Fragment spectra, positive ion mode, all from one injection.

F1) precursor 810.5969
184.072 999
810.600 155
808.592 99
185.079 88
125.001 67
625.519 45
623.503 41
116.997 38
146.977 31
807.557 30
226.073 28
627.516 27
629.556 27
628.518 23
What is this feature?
C46H85NO8P+; most likely C46H84NO8P as [M+H]+. No structure assigned. Class: Glycerophospholipids. (p = 0.91). Retention 582 s.
Annotated peaks: 184.072 C5H15NO4P+; 625.519 C41H69O4+; 810.600 precursor

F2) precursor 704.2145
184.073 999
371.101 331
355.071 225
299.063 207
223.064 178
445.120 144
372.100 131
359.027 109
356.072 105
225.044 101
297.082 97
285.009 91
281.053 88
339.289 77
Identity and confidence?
Likely siloxane background ion. (p = 0.95). Retention 623 s.

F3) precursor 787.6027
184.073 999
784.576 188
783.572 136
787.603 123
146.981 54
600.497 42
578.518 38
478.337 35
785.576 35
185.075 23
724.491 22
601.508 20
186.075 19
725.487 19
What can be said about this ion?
Composition C44H85NO8P+; not identified further. Class: Glycerophospholipids. The selected precursor is its M+1 isotope peak. (p = 0.94). Retention 640 s.

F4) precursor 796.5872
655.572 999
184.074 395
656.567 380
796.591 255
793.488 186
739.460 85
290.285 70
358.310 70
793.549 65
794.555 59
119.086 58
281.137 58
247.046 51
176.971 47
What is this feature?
Composition C45H83NO8P+; not identified further. Retention 646 s.

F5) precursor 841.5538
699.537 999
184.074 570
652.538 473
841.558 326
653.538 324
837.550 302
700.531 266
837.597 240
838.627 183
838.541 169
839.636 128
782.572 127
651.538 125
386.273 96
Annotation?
Ion formula probably C49H79NO8P+. The selected precursor is its M+1 isotope peak. (p = 0.73). Retention 657 s.

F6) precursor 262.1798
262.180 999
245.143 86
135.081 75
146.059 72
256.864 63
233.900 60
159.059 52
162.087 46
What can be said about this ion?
Ion formula probably C16H24NO2+. A better scan would help confirm this. Retention 665 s.

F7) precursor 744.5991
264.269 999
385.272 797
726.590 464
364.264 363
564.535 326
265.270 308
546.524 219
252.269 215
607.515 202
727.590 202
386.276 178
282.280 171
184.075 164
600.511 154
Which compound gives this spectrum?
C42H82NO9+; most likely C42H81NO9 as [M+H]+. No structure assigned. (p = 0.98). Retention 687 s.
Annotated peaks: 184.075 C12H10NO+; 252.269 C17H34N+; 264.269 C18H34N+; 364.264 C25H34NO+; 385.272 C25H37O3+; 546.524 C36H68NO2+; 564.535 C36H70NO3+; 600.511 C39H68O4+•; 607.515 C34H71O8+

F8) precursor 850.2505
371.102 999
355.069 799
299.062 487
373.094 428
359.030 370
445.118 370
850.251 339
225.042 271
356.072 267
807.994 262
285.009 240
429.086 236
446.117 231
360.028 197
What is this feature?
Likely siloxane background ion. (p = 0.95). Retention 727 s.

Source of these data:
Sample origin: Mus musculus
MS platform: Bruker impact HD (Q-TOF)
Preparation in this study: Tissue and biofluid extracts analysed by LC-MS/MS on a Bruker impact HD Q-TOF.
Sample: time: embryonic day 17.5
Dataset: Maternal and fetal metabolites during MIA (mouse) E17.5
